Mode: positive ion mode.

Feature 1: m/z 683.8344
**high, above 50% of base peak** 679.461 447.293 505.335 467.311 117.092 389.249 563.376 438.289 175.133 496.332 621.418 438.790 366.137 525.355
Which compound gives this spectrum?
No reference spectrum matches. No confident formula. By mass alone: 117.092 C6H13O2+. RT 687 s.

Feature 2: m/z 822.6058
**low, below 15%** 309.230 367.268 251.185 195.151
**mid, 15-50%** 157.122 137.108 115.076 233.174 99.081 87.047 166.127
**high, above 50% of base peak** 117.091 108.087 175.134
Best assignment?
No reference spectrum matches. No confident formula. By mass alone: 137.108 C8H13N2+, 115.076 C6H11O2+, 99.081 C6H11O+. RT 605 s.

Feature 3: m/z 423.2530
**low, below 15%** 121.102 [C9H13+] 134.984 [C3H4O4P+] 147.122 181.994 146.981 133.100 163.981 175.154
**mid, 15-50%** 162.980 [C4H4O5P+] 152.996 199.000 [C4H8O7P+]
**high, above 50% of base peak** 180.990 [C4H6O6P+]
Which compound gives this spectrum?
Ion C20H40O7P+, likely [M+H]+ of C20H39O7P; structure open. A better scan would help confirm this. Estimated probability 0.81. RT 621 s.
Ranked candidates for C20H39O7P [M+H]+: 0.26 dibutyl 2-dibutoxyphosphorylbutanedioate, CCCCOC(=O)CC(C(=O)OCCCC)P(=O)(OCCCC)OCCCC; 0.10 (1,4-dioctoxy-1,4-dioxobutan-2-yl)phosphonic acid, CCCCCCCCOC(=O)CC(C(=O)OCCCCCCCC)P(=O)(O)O; 0.64 not listed

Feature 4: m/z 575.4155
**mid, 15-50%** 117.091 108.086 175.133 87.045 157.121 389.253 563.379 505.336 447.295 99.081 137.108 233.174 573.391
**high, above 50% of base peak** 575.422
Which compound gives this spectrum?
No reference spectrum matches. No confident formula. By mass alone: 137.108 C8H13N2+, 99.081 C6H11O+. RT 613 s.

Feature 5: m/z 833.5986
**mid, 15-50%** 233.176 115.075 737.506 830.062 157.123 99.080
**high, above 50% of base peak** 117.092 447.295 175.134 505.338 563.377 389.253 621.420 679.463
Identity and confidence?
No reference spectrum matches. No confident formula. By mass alone: 157.123 C9H17O2+, 117.092 C6H13O2+. RT 603 s.

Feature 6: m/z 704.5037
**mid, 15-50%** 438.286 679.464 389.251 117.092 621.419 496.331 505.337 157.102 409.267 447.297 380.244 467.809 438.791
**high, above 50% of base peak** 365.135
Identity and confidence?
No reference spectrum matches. No confident formula. By mass alone: 157.102 C12H13+, 117.092 C6H13O2+. RT 702 s.

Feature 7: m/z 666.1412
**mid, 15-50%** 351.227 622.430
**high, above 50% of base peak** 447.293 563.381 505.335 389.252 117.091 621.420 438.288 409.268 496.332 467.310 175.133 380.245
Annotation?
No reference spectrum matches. No confident formula. RT 671 s.

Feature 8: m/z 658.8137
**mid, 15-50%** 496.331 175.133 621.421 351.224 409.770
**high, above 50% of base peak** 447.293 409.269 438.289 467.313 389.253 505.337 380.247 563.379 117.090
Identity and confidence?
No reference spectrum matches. No confident formula. RT 675 s.

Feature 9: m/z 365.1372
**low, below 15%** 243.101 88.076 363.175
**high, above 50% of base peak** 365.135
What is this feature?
Tentative composition C20H22NaO5+. A better scan would help confirm this. RT 623 s.

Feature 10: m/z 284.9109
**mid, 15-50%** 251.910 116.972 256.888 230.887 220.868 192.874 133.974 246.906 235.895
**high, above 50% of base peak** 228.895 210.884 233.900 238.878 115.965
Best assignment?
Likely inorganic or metal-containing ion. Estimated probability 0.80. RT 675 s.

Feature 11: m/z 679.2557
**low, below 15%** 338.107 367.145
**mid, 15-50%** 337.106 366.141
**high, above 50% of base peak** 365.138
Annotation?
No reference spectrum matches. Candidate ion formulas, none certain: C31H44NaO15+ (score 0.25, explains 87%). RT 619 s.

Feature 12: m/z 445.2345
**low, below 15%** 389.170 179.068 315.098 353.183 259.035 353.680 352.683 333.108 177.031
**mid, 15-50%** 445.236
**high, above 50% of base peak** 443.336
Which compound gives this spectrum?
Tentative composition C20H39NaO7P+. Some main peaks are unassigned, so the spectrum may be mixed. RT 683 s.

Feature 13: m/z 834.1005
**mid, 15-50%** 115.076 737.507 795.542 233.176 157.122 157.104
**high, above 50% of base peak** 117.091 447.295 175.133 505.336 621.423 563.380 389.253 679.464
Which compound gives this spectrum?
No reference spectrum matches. No confident formula. By mass alone: 115.076 C6H11O2+. RT 600 s.

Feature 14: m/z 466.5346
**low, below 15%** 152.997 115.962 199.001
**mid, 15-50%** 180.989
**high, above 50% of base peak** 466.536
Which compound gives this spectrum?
Tentative composition C32H68N+. A better scan would help confirm this. RT 701 s.

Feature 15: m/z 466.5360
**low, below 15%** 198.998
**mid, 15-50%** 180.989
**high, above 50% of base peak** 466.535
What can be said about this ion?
Tentative composition C32H68N+. A better scan would help confirm this. RT 700 s.

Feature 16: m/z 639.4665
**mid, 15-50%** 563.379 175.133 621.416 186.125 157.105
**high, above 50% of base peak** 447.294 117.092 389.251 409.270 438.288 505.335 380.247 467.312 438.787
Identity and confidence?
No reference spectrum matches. No confident formula. By mass alone: 117.092 C6H13O2+. RT 657 s.

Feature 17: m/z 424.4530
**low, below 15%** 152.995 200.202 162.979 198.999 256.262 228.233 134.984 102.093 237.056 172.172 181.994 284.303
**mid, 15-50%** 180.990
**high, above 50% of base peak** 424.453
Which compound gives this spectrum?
Tentative composition C28H58NO+. A better scan would help confirm this. RT 652 s.

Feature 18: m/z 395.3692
**mid, 15-50%** 95.087 135.117 [C10H15+] 133.101 [C10H13+] 105.071 [C8H9+] 157.103 119.085 [C9H11+] 173.135 107.087 97.103 131.084 [C10H11+]
**high, above 50% of base peak** 145.100 [C11H13+] 159.117 [C12H15+] 395.368 [precursor] 147.118 [C11H15+]
Identity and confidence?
Tentative composition C29H47+. Estimated probability 0.88. RT 618 s.
Ranked candidates: 0.19 Ikshusterol, CCC(CCC(C)C1CCC2C3C(O)C=C4CC(O)CCC4(C)C3CCC12C)C(C)C as [M+H-2H2O]+; 0.04 Stigmast-4-ene-3,6-diol, CCC(CCC(C)C1CCC2C3CC(O)C4=CC(O)CCC4(C)C3CCC12C)C(C)C as [M+H-2H2O]+; 0.04 CCC(CCC(C)C1CCC2C3C=CC4=CC=CCC4(C)C3CCC12C)C(C)C as [M+H]+; 0.73 not listed

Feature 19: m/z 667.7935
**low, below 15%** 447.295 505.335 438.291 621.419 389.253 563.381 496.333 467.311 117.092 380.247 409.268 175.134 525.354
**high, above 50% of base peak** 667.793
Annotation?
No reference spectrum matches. No confident formula. By mass alone: 117.092 C6H13O2+. RT 673 s.

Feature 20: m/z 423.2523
**low, below 15%** 134.984 [C3H4O4P+] 237.050 [C8H14O6P+] 256.262 228.231 421.233 163.981 133.977
**mid, 15-50%** 162.979 [C4H4O5P+] 152.995 [C3H6O5P+] 200.202 199.001
**high, above 50% of base peak** 180.991 [C4H6O6P+]
What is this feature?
Tentatively dibutyl 2-dibutoxyphosphorylbutanedioate, CCCCOC(=O)CC(C(=O)OCCCC)P(=O)(OCCCC)OCCCC (C20H39O7P, [M+H]+). Estimated probability 0.62. RT 651 s.
Ranked candidates for C20H39O7P [M+H]+: 0.62 dibutyl 2-dibutoxyphosphorylbutanedioate, CCCCOC(=O)CC(C(=O)OCCCC)P(=O)(OCCCC)OCCCC; 0.38 not listed

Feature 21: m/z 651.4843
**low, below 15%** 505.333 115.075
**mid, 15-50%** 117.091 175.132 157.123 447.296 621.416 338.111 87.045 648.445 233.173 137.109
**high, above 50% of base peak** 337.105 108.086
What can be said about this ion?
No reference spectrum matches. No confident formula. By mass alone: 157.123 C9H17O2+, 87.045 C4H7O2+. RT 677 s.

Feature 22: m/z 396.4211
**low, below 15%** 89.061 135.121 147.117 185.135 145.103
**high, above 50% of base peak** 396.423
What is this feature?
Tentative composition C26H54NO+. A better scan would help confirm this. RT 664 s.

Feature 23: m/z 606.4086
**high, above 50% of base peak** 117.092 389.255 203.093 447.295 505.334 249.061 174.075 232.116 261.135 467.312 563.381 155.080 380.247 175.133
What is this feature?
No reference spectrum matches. No confident formula. By mass alone: 117.092 C6H13O2+. RT 632 s.

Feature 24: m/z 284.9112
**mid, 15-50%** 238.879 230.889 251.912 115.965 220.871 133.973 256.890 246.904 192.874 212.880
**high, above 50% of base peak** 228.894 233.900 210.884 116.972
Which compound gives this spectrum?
Likely inorganic or metal-containing ion. Estimated probability 0.80. RT 643 s.

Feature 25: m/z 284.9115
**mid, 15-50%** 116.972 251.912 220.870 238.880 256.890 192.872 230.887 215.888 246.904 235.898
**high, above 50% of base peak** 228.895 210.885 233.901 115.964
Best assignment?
Likely inorganic or metal-containing ion. Estimated probability 0.80. RT 610 s.

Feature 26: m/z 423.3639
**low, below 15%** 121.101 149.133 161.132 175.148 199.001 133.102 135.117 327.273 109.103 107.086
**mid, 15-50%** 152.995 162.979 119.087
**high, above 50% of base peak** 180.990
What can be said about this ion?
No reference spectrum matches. No confident formula. By mass alone: 161.132 C12H17+, 149.133 C11H17+, 135.117 C10H15+, 133.102 C10H13+, 121.101 C9H13+, 107.086 C8H11+. RT 616 s.

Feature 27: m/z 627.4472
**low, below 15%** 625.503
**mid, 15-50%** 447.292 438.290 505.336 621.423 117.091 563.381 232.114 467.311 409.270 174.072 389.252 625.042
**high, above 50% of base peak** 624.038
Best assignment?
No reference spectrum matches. No confident formula. By mass alone: 117.091 C6H13O2+. RT 639 s.

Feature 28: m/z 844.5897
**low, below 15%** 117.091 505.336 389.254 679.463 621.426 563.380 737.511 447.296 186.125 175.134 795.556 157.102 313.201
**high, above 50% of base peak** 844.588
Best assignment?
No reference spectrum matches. No confident formula. By mass alone: 157.102 C12H13+. RT 599 s.

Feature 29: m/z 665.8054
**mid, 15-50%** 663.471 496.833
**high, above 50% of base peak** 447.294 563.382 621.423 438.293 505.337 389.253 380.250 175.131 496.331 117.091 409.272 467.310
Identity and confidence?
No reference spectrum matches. No confident formula. RT 667 s.

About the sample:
Sample origin: Homo sapiens
Instrument: maXis
Preparation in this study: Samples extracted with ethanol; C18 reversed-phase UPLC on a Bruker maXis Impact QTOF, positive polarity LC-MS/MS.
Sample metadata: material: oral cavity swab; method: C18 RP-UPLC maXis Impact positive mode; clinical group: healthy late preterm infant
